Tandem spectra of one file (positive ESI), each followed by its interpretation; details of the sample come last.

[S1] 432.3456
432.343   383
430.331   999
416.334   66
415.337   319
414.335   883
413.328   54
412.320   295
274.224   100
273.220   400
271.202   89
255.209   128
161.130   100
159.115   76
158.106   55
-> Composition C27H46NO3+; not identified further. It comes off at 176 s.

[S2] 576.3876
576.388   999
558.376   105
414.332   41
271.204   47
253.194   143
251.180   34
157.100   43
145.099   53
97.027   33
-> C33H54NO7+; most likely C33H53NO7 as [M+H]+. No structure assigned. Class: Steroids and steroid derivatives. (p = 0.89). It comes off at 200 s.
Possible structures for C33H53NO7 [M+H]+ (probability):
3beta-{O-glucopyranosyloxy}-22alphaN-spirosol-5-ene, CC1CCC2(NC1)OC1CC3C4CC=C5CC(OC6OC(CO)C(O)C(O)C6O)CCC5(C)C4CCC3(C)C1C2C: 0.45
CC1CCC2(NC1)OC1CC3C4CC=C5CC(OC6C(O)C(O)OC(CO)C6O)CCC5(C)C4CCC3(C)C1C2C (in silico): 0.05
CC1CC(O)C2C(C)C3C(CC4C5CC=C6CC(OC7OC(CO)C(O)C(O)C7O)CCC6(C)C5CCC43C)N2C1: 0.05
other: 0.45
Peaks:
251.180 C19H23+
271.204 C19H27O+
558.376 C33H52NO6+ loss of H2O
576.388 C33H54NO7+ (precursor)

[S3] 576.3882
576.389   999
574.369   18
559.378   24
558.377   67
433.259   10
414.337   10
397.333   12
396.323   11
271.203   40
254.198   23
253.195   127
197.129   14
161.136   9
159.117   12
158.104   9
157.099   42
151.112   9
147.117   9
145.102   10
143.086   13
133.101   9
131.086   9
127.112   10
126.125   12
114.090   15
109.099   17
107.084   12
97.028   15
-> [M+H]+ of C33H53NO7; a weak lead is 3beta-{O-glucopyranosyloxy}-22alphaN-spirosol-5-ene, CC1CCC2(NC1)OC1CC3C4CC=C5CC(OC6OC(CO)C(O)C(O)C6O)CCC5(C)C4CCC3(C)C1C2C or something close to it. Class: Steroids and steroid derivatives. (p = 0.54). It comes off at 202 s.
Possible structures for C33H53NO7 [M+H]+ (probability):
3beta-{O-glucopyranosyloxy}-22alphaN-spirosol-5-ene, CC1CCC2(NC1)OC1CC3C4CC=C5CC(OC6OC(CO)C(O)C(O)C6O)CCC5(C)C4CCC3(C)C1C2C: 0.54
other: 0.46
Peaks:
97.028 C5H5O2+
107.084 C8H11+
114.090 C6H12NO+
127.112 C8H15O+
131.086 C10H11+
133.101 C10H13+
143.086 C11H11+
145.102 C11H13+
151.112 C10H15O+
159.117 C12H15+
271.203 C19H27O+
414.337 C27H44NO2+
433.259 C25H37O6+
558.377 C33H52NO6+ loss of H2O
576.389 C33H54NO7+ (precursor)

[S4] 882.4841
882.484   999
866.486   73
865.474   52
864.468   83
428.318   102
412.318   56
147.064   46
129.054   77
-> C45H72NO16+; most likely C45H71NO16 as [M+H]+. No structure assigned. Class: Steroids and steroid derivatives. (p = 0.87). It comes off at 185 s.
Peaks:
129.054 C6H9O3+
147.064 C6H11O4+
428.318 C27H42NO3+
864.468 C45H70NO15+ loss of H2O
882.484 C45H72NO16+ (precursor)

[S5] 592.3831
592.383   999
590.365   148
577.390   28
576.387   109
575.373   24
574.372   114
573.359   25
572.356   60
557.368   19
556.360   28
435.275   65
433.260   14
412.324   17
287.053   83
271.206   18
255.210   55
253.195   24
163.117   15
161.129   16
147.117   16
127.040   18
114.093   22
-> C33H54NO8+; most likely C33H53NO8 as [M+H]+. No structure assigned. (p = 0.89). It comes off at 180 s.
Peaks:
127.040 C6H7O3+
255.210 C19H27+
271.206 C19H27O+
287.053 C15H11O6+
412.324 C27H42NO2+
433.260 C25H37O6+
435.275 C25H39O6+
556.360 C33H50NO6+ loss of 2 H2O
574.372 C33H52NO7+ loss of H2O
592.383 C33H54NO8+ (precursor)

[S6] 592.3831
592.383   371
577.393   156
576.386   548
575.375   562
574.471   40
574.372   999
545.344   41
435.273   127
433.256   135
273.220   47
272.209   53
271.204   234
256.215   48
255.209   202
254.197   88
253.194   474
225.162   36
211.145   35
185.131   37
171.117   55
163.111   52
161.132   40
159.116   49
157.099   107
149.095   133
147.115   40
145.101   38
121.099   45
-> C33H54NO8+; most likely C33H53NO8 as [M+H]+. No structure assigned. Class: Steroids and steroid derivatives. (p = 0.73). It comes off at 171 s.
Peaks:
149.095 C10H13O+
159.116 C12H15+
163.111 C11H15O+
171.117 C13H15+
255.209 C19H27+
271.204 C19H27O+
273.220 C19H29O+
433.256 C25H37O6+
435.273 C25H39O6+
545.344 C32H49O7+ loss of CH5NO
574.372 C33H52NO7+ loss of H2O
592.383 C33H54NO8+ (precursor)

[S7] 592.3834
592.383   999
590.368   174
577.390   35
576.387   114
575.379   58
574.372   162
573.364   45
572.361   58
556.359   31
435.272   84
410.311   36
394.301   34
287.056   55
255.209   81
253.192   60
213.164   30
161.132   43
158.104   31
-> C33H54NO8+; most likely C33H53NO8 as [M+H]+. No structure assigned. Class: Steroids and steroid derivatives. (p = 0.88). It comes off at 182 s.
Peaks:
161.132 C12H17+
213.164 C16H21+
255.209 C19H27+
287.056 C15H11O6+
410.311 C20H44NO7+
435.272 C25H39O6+
556.359 C33H50NO6+ loss of 2 H2O
574.372 C33H52NO7+ loss of H2O
592.383 C33H54NO8+ (precursor)

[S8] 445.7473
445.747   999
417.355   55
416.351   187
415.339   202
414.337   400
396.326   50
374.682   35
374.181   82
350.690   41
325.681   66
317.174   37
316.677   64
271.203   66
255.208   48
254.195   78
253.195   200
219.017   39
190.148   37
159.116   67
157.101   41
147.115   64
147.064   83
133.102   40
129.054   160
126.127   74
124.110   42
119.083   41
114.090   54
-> Small ions: 133.102 C10H13+, 126.127 C8H16N+. It comes off at 207 s.

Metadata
Species: Solanum umbelliferum
Instrument: maXis
Study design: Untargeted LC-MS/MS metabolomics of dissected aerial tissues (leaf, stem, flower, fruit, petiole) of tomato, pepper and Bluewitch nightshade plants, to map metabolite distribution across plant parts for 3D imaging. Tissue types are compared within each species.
Run details: method: maXis QTOF, C18, positive mode; material: leaf
Title: 3D Nightshade MaXis
Tags: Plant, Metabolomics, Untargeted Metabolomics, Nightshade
